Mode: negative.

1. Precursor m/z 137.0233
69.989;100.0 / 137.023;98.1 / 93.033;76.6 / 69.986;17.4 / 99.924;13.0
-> Likely inorganic or metal-containing ion. A better scan would help confirm this. The spectrum may be mixed. Eluted at 2.0 min. Energy setting: 21.5.

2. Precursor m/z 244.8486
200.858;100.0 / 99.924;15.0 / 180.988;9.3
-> Likely inorganic or metal-containing ion. A better scan would help confirm this. Eluted at 2.0 min. Energy setting: 21.5.

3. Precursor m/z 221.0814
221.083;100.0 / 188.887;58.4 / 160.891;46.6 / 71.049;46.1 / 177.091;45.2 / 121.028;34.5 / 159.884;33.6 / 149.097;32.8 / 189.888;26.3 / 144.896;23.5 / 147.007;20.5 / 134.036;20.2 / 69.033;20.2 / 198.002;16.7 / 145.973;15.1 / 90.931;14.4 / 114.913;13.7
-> Tentatively Monobutyl phthalate, CCCCOC(=O)c1ccccc1C(=O)O (C12H14O4, [M-H]-). The spectrum may be mixed. Eluted at 2.0 min. Energy setting: 21.5.

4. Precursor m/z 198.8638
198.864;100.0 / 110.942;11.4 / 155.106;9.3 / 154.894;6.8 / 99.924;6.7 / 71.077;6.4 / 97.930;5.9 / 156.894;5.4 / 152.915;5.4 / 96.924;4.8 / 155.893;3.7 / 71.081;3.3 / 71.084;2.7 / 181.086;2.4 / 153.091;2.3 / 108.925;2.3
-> Likely inorganic or metal-containing ion. The spectrum may be mixed. Eluted at 2.0 min. Energy setting: 21.5.

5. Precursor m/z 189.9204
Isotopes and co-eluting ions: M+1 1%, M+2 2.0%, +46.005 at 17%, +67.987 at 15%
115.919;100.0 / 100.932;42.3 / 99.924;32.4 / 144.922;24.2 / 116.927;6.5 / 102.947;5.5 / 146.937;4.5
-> Likely inorganic or metal-containing ion. Eluted at 2.1 min. Energy setting: 21.5.

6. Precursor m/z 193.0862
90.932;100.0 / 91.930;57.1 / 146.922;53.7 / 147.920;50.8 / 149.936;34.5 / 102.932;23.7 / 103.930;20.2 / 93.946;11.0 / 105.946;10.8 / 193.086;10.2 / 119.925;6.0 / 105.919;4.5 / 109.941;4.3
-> Likely inorganic or metal-containing ion. The spectrum may be mixed. Eluted at 2.1 min. Energy setting: 21.5.

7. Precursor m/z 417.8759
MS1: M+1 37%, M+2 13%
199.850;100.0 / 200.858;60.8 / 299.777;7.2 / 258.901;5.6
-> Likely inorganic or metal-containing ion. Eluted at 2.1 min. Energy setting: 21.5.

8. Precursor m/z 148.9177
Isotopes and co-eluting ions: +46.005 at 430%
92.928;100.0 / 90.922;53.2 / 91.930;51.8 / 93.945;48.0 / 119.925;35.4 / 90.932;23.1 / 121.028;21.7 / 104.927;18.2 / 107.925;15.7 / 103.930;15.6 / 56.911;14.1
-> Likely inorganic or metal-containing ion. Eluted at 2.1 min. Energy setting: 21.5.

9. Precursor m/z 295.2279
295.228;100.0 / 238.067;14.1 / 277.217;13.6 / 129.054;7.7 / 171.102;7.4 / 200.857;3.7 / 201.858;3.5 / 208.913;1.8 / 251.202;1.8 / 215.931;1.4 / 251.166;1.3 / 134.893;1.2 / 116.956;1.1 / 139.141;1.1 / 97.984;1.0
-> Composition C18H31O3-; not identified further. The spectrum may be mixed. Eluted at 2.1 min. Energy setting: 21.5.

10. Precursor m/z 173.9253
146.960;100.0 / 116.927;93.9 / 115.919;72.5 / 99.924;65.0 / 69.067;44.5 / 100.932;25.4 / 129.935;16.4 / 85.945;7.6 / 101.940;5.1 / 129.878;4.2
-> Likely inorganic or metal-containing ion. Eluted at 2.1 min. Energy setting: 21.5.

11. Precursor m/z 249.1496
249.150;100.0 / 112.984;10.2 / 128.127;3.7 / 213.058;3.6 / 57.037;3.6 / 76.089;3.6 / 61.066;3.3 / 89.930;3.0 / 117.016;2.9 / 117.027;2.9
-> Ion formula probably C15H21O3-. This ion alone may not settle the call. Eluted at 2.2 min. Energy setting: 21.5.

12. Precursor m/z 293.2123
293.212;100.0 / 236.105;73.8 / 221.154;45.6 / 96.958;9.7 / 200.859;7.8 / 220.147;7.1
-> Ion formula probably C18H29O3-. This ion alone may not settle the call. The spectrum may be mixed. Eluted at 2.2 min. Energy setting: 21.5.

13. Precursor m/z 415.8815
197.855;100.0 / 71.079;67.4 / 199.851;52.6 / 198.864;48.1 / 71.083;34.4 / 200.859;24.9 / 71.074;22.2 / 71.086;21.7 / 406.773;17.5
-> Likely inorganic or metal-containing ion. The spectrum may be mixed. Eluted at 2.2 min. Energy setting: 21.5.

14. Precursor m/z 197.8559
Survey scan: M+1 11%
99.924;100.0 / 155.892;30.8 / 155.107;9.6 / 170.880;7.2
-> Likely inorganic or metal-containing ion. Eluted at 2.2 min. Energy setting: 21.5.

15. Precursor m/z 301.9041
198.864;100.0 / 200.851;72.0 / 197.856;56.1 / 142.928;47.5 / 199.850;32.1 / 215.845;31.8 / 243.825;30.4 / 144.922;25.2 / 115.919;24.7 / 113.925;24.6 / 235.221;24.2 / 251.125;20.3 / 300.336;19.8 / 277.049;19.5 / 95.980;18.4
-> Likely inorganic or metal-containing ion. Eluted at 2.2 min. Energy setting: 21.5.

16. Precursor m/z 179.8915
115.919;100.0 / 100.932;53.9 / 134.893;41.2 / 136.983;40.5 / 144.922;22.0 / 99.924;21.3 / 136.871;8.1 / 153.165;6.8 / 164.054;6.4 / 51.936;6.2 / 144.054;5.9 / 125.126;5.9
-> Likely inorganic or metal-containing ion. Eluted at 2.2 min. Energy setting: 21.5.

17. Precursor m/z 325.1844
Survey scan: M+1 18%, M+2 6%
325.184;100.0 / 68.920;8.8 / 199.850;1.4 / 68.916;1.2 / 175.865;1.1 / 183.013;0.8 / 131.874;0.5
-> Composition C18H29O3S-; not identified further. A better scan would help confirm this. Eluted at 2.2 min. Energy setting: 21.5.

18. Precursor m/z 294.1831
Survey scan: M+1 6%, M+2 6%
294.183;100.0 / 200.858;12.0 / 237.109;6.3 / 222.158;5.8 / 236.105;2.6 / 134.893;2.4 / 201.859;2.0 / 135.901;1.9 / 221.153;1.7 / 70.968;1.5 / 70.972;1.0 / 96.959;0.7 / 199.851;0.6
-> Ion formula probably C14H29O4S-. The selected precursor is its M+1 isotope peak. Eluted at 2.2 min. Energy setting: 21.5.

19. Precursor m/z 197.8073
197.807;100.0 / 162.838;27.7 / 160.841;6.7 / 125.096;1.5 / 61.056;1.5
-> Likely inorganic or metal-containing ion. Eluted at 2.2 min. Energy setting: 21.5.

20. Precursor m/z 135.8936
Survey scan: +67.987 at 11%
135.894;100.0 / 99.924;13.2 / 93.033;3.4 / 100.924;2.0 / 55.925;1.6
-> Likely inorganic or metal-containing ion. A better scan would help confirm this. Eluted at 2.2 min. Energy setting: 21.5.

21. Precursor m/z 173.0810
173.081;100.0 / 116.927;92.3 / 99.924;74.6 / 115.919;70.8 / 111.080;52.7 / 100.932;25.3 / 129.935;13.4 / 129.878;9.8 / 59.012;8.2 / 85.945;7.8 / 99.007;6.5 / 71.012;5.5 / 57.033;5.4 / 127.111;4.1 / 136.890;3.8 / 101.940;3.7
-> Likely inorganic or metal-containing ion. Eluted at 2.2 min. Energy setting: 21.5.

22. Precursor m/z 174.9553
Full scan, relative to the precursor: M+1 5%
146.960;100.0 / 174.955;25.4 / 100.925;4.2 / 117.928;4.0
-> Likely inorganic or metal-containing ion. Eluted at 2.3 min. Energy setting: 21.5.

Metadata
Source: Solanum lycopersicum
Mass spectrometer: Thermo Q Exactive Plus Orbitrap
Material: roots
Extract: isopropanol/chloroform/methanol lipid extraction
Method: C30 reversed phase, negative mode
Strain: Moneymaker
Treatment: hypoxia (48 h waterlogging)
This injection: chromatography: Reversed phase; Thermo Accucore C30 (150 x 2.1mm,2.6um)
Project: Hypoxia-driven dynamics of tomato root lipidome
